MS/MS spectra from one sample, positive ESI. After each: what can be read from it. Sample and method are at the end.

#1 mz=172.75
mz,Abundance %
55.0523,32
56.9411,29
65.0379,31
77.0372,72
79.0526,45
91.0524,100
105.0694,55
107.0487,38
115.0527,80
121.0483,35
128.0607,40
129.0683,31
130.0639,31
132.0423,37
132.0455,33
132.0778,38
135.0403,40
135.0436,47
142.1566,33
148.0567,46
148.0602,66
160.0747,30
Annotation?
No formula scored well. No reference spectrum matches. Eluted at 832 s.

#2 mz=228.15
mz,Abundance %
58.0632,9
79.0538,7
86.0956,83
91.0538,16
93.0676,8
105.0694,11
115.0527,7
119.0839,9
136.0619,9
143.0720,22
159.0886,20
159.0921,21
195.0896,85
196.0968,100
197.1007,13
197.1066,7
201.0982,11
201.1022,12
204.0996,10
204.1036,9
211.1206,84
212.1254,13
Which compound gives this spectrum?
Fragments with one fitting formula: 159.0921 C10H11N2+, 79.0538 C6H7+. Possible markers: 159.0921 (tryptophan immonium). No formula scored well. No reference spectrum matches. Eluted at 832 s.

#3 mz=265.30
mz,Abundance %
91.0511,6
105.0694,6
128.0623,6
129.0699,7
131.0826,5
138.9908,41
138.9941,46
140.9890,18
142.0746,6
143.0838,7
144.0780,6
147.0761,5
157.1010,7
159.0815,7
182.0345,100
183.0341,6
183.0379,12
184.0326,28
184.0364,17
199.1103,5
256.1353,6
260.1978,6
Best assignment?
No formula scored well. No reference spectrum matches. Eluted at 832 s.

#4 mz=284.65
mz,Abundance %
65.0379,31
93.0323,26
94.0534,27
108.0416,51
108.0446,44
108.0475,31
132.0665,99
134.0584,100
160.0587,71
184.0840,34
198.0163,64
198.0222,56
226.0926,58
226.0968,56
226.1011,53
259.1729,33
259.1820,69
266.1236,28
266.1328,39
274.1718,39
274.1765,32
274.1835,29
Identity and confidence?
No formula scored well. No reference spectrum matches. Eluted at 832 s.

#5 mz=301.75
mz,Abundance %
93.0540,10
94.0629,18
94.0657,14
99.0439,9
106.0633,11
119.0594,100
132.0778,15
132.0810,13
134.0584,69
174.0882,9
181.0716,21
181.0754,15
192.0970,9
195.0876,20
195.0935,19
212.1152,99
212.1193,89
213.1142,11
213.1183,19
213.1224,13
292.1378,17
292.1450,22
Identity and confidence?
Fragments with one fitting formula: 99.0439 C5H7O2+, 94.0657 C6H8N+. No formula scored well. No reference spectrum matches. Eluted at 832 s.

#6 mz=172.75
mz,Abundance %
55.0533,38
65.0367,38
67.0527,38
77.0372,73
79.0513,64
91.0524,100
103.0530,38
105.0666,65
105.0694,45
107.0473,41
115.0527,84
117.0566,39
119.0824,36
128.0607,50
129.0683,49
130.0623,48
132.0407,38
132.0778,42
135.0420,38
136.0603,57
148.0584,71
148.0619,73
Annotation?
No formula scored well. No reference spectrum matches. Eluted at 832 s.

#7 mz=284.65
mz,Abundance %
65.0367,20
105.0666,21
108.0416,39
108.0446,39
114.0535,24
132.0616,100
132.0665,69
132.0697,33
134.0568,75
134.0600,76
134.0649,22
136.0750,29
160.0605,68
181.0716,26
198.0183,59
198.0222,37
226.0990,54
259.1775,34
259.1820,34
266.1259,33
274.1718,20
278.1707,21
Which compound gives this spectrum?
No formula scored well. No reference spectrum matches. Eluted at 833 s.

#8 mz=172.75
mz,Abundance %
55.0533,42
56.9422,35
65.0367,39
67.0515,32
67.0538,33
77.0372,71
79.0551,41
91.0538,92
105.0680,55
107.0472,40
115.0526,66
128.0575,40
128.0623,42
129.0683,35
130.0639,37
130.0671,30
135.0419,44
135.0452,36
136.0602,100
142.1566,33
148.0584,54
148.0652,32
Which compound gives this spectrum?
No formula scored well. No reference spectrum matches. Eluted at 833 s.

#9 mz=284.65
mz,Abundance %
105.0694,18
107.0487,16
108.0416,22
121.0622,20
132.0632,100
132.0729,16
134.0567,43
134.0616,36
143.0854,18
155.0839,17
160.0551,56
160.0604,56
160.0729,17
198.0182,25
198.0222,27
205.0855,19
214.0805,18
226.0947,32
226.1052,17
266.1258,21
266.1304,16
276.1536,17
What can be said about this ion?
No formula scored well. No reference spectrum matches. Eluted at 833 s.

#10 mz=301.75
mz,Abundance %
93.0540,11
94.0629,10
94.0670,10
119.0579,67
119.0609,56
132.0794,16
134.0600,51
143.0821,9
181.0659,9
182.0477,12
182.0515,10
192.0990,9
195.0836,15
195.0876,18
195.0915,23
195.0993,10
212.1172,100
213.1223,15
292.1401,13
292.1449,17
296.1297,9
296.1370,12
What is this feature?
No formula scored well. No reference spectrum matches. Eluted at 833 s.

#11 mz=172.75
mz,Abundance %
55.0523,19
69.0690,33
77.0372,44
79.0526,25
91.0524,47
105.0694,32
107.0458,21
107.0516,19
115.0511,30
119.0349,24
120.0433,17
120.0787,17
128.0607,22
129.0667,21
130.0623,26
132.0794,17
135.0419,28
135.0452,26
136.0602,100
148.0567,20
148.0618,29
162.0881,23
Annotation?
No formula scored well. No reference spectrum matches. Eluted at 834 s.

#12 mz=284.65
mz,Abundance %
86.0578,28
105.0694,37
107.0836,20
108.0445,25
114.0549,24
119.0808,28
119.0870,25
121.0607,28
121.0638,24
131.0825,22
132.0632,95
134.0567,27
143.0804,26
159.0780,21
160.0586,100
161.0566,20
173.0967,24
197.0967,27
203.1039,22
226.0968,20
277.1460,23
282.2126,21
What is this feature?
No formula scored well. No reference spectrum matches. Eluted at 834 s.

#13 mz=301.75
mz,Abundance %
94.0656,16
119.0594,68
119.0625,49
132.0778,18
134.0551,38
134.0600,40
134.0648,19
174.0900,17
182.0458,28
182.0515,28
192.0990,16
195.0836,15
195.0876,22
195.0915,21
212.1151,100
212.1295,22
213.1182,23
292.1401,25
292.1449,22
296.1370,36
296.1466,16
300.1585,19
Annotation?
Fragments with one fitting formula: 94.0656 C6H8N+. No formula scored well. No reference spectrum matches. Eluted at 834 s.

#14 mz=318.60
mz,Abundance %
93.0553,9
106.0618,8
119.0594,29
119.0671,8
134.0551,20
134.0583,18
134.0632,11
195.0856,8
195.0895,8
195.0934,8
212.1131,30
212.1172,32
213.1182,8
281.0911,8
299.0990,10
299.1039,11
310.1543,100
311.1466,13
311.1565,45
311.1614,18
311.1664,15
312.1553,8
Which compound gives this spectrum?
No formula scored well. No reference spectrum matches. Eluted at 834 s.

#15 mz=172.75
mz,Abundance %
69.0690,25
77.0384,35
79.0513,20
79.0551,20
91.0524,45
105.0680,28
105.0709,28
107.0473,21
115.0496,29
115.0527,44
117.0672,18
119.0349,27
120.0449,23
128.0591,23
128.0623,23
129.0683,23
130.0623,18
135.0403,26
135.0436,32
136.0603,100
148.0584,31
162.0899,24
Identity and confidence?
No formula scored well. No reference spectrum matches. Eluted at 834 s.

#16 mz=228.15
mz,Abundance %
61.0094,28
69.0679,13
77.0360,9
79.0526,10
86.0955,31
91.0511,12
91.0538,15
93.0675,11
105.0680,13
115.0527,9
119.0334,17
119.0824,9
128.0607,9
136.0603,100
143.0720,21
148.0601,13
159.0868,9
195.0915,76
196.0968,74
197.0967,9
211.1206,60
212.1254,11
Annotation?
No formula scored well. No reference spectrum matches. Eluted at 835 s.

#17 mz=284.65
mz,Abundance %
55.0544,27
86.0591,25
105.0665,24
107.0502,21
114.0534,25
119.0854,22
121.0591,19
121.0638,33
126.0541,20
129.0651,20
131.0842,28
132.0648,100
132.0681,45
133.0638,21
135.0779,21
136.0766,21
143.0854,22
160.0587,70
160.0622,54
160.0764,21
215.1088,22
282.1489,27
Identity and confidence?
Fragments with one fitting formula: 55.0544 C4H7+. No formula scored well. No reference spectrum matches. Eluted at 835 s.

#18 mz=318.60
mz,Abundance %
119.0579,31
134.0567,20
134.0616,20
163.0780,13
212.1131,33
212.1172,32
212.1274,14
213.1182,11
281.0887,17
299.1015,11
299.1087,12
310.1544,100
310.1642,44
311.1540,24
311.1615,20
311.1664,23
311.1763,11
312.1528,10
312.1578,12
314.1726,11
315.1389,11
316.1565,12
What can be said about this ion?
No formula scored well. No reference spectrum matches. Eluted at 835 s.

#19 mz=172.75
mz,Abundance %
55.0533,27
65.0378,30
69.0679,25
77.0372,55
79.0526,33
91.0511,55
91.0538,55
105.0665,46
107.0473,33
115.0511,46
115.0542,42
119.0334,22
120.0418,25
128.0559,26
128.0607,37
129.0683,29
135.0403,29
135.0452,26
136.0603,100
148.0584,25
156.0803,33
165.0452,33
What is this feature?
No formula scored well. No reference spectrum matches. Eluted at 835 s.

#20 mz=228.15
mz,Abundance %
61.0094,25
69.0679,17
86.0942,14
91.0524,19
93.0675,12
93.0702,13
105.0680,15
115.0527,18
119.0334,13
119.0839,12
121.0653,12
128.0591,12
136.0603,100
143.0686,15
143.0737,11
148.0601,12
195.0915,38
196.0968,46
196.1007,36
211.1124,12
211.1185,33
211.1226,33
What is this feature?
Fragments with one fitting formula: 93.0702 C7H9+. No formula scored well. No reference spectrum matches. Eluted at 835 s.

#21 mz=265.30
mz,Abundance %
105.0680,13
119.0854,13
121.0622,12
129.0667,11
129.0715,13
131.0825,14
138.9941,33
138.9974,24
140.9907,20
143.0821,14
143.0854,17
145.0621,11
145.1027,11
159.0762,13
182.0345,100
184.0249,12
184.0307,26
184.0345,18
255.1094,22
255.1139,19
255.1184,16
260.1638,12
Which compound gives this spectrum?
No formula scored well. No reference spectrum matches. Eluted at 835 s.

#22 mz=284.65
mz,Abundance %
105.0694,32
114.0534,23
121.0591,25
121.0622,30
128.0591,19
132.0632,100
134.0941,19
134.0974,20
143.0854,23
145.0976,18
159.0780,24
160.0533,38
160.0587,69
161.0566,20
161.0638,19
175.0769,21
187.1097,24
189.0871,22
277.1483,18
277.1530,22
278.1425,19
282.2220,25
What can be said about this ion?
No formula scored well. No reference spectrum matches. Eluted at 835 s.

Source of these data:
Study organism: Water
Method: in-house method, reversed-phase LC-HRMS
Material: river water passive sampler extract
Keywords: Network
